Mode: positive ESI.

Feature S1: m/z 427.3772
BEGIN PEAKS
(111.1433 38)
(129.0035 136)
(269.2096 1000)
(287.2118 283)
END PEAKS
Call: The ion is C26H51O4+. This scan alone may not settle the call. Observed at 51.2 min.

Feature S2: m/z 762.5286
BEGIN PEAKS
(183.9854 292)
(185.0360 37)
(577.5499 1000)
(621.5370 203) C39H74O3P+
(664.5544 88)
(744.5948 56)
END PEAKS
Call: The ion is C40H77NO10P+. Likely class: Glycerophospholipids. This scan alone may not settle the call. Observed at 47.1 min.

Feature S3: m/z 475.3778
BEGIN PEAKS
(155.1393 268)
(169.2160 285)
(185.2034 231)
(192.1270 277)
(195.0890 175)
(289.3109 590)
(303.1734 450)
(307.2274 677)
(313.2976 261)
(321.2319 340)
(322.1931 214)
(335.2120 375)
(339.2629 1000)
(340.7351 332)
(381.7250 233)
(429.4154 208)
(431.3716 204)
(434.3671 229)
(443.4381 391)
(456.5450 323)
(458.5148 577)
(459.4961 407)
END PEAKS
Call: Ion formula probably C30H51O4+. This scan alone may not settle the call. Observed at 47.0 min.

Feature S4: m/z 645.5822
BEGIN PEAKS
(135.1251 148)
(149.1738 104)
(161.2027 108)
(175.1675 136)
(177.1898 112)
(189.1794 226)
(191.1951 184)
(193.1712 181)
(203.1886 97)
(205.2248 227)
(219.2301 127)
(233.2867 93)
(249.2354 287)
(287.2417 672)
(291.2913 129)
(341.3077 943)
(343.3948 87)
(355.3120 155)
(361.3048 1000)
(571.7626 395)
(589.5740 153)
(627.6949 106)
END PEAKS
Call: The ion is C42H77O4+. This scan alone may not settle the call. Observed at 52.8 min.

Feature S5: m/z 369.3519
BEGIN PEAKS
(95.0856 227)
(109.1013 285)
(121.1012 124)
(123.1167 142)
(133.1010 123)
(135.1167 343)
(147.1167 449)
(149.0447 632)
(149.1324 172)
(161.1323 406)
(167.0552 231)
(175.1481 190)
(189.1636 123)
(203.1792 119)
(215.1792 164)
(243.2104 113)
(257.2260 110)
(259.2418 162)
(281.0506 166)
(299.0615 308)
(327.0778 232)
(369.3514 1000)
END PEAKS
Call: By mass alone: 161.1323 C12H17+, 149.1324 C11H17+, 147.1167 C11H15+, 135.1167 C10H15+, 133.1010 C10H13+, 123.1167 C9H15+, 121.1012 C9H13+, 109.1013 C8H13+, 95.0856 C7H11+. No confident formula. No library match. Observed at 51.4 min.

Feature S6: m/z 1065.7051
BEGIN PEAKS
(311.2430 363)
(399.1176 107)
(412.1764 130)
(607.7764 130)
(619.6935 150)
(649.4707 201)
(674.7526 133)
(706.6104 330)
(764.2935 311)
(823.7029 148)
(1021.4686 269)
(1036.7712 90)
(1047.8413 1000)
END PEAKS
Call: Ion formula probably C54H101N2O18+. Another ion of the same compound would help confirm this. Observed at 46.0 min.

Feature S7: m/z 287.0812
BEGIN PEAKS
(97.0050 162) CH6O3P+
(99.0806 103) C6H11O+
(135.0205 106) C4H8O3P+
(177.0673 1000) C7H14O3P+ (piece *CC1(CC)COP(C)(=O)OC1)
END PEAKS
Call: [M+H]+ of C9H20O6P2, probably CCC1(COP(C)(=O)OC)COP(C)(=O)OC1. Likely class: Organooxygen compounds. Observed at 50.3 min.
Ranked candidates for C9H20O6P2 [M+H]+: CCC1(COP(C)(=O)OC)COP(C)(=O)OC1 (78%) | other (22%)

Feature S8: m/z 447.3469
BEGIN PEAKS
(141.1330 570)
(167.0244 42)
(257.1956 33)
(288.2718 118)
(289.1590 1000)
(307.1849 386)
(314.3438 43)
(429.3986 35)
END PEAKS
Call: Ion formula probably C28H47O4+. Some main peaks are unassigned, so the spectrum may be mixed. Observed at 52.7 min.

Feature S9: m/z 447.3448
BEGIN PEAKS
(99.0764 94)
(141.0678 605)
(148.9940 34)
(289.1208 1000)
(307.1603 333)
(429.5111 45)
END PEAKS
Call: Ion formula probably C26H48NaO4+. Some main peaks are unassigned, so the spectrum may be mixed. Observed at 49.7 min.

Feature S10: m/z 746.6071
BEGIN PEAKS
(183.9913 1000) C7H5O4P+•
(185.0469 52)
(408.2979 39)
(561.6394 127)
(605.5583 31)
(649.5669 51) C41H78O3P+
(728.7633 40)
(729.6041 59)
END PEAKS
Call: Ion formula probably C42H85NO7P+. Observed at 47.2 min.

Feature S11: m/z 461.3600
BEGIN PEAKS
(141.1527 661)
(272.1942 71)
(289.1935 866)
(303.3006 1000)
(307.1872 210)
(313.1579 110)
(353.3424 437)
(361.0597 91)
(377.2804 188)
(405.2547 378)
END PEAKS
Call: Ion formula probably C29H49O4+. This scan alone may not settle the call. Some main peaks are unassigned, so the spectrum may be mixed. Observed at 50.3 min.

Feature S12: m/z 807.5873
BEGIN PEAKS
(125.0000 47) C2H6O4P+
(184.0731 1000) C5H15NO4P+
(185.0763 223)
(186.0770 81)
(222.0123 39)
(223.2625 33)
(241.8626 31)
(316.9145 32)
(400.4378 34)
(407.1001 33)
(432.7342 39)
(486.7211 30)
END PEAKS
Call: Likely the lipid PC 34:2;O2 (C42H80NO10P, [M+NH4]+). Observed at 46.1 min.

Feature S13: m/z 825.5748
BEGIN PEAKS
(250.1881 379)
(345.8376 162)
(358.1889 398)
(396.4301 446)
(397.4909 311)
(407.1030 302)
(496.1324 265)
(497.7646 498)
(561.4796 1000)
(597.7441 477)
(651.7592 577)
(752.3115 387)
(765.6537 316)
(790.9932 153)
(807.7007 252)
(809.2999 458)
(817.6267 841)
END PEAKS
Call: Ion formula probably C45H82N2O9P+. This scan alone may not settle the call. Observed at 46.6 min.

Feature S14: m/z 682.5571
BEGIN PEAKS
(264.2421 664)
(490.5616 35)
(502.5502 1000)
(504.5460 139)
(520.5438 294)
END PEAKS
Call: Likely inorganic or metal-containing ion. Observed at 50.2 min.

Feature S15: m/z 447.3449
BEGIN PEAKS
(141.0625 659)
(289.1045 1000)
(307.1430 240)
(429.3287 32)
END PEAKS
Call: Ion formula probably C28H47O4+. This scan alone may not settle the call. Some main peaks are unassigned, so the spectrum may be mixed. Observed at 50.7 min.

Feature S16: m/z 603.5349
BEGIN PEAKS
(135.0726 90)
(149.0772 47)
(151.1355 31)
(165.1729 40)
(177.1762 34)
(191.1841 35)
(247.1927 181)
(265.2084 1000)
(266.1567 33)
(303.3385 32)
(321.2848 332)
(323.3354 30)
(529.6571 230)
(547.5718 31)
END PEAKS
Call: The ion is C39H71O4+. This scan alone may not settle the call. Observed at 45.9 min.

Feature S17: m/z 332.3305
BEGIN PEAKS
(91.0543 428) C7H7+
(117.0697 57) C9H9+
(119.0855 992) C9H11+
(212.2366 203) C14H30N+
(214.2518 74) C14H32N+
(240.2686 314) C16H34N+
(248.1997 256)
(290.2480 132)
(332.3310 1000) C23H42N+ (precursor)
END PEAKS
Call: Ion formula probably C23H42N+. Observed at 48.9 min.
Ranked candidates for C23H42N [M]+: dodecyl-[(4-ethylphenyl)methyl]-dimethylazanium, CCCCCCCCCCCC[N+](C)(C)Cc1ccc(CC)cc1 (27%) | Benzyl-dimethyl-tetradecylammonium, CCCCCCCCCCCCCC[N+](C)(C)Cc1ccccc1 (8%) | dodecyl-dimethyl-(1-phenylpropan-2-yl)azanium, CCCCCCCCCCCC[N+](C)(C)C(C)Cc1ccccc1 (6%) | other (59%)

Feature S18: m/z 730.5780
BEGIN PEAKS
(184.1329 1000) C10H18NO2+
(408.4434 46)
(446.5152 57)
(468.2595 58)
(510.5249 65) C33H68NO2+
(516.2174 74)
(520.6917 67)
(552.2219 48)
(605.8395 35)
(606.6272 55)
(670.6823 78)
(671.6633 186)
(672.6174 35)
(683.7955 32)
(684.8604 46)
(687.8456 52)
(711.7220 97)
(712.5753 104)
END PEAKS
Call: Ion formula probably C41H81NO7P+. Observed at 52.3 min.

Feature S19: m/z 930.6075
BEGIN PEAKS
(286.9723 1000)
(461.5453 101)
(469.3233 351)
(470.4688 609)
(483.3714 661) C31H49NO3+•
(484.3144 502)
(589.5393 51) C35H73O6+
(590.3855 52)
(602.8401 52)
(625.2355 86)
(627.3569 87)
(647.1925 72)
(648.3650 48)
(649.3999 115)
(670.5630 102) C39H76NO7+
(768.5186 111) C42H75NO9P+
(872.6292 230)
(873.7463 48)
(874.8864 66)
(894.5161 118)
(912.5647 209)
(913.8289 153)
END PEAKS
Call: Ion formula probably C49H89NO13P+. This scan alone may not settle the call. Observed at 45.4 min.

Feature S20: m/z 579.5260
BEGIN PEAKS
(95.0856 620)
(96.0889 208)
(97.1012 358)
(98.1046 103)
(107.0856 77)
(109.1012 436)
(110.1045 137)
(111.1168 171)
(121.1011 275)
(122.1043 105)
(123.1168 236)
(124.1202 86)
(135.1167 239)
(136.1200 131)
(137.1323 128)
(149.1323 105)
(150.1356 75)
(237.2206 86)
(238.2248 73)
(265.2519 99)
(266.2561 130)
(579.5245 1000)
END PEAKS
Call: By mass alone: 149.1323 C11H17+, 137.1323 C10H17+, 135.1167 C10H15+, 123.1168 C9H15+, 121.1011 C9H13+, 111.1168 C8H15+, 109.1012 C8H13+, 107.0856 C8H11+, 97.1012 C7H13+, 95.0856 C7H11+. No confident formula. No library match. Observed at 45.6 min.

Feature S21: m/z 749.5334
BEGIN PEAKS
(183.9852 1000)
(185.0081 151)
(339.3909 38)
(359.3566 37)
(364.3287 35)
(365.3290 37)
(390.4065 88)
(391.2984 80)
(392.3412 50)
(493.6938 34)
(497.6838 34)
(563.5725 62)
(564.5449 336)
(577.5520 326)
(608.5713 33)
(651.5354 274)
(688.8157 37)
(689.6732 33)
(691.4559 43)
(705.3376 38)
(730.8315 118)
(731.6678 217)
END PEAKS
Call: Ion formula probably C40H78O10P+. Another ion of the same compound would help confirm this. Observed at 46.1 min.

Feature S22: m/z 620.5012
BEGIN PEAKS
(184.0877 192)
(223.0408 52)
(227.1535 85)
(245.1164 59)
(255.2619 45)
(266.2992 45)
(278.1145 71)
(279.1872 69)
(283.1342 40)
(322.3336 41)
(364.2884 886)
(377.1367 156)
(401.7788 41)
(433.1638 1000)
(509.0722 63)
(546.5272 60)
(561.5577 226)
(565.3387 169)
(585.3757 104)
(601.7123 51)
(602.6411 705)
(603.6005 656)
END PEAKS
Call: The ion is C34H71NO6P+. This scan alone may not settle the call. Some main peaks are unassigned, so the spectrum may be mixed. Observed at 48.1 min.

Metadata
Species: Homo sapiens
Instrument: LTQ Orbitrap Velos
Sample: extract: MPLEx chloroform/methanol, organic phase (lipids); strain: Calu-3; treatment: mock infection; method: lipidomics LC-MS/MS, positive mode, C18 column, LTQ Orbitrap Velos; material: cultured lung cells, lipid extract; time: 48 h
Data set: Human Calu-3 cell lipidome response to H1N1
Tags: omics, lipidomics, H7N9
Repository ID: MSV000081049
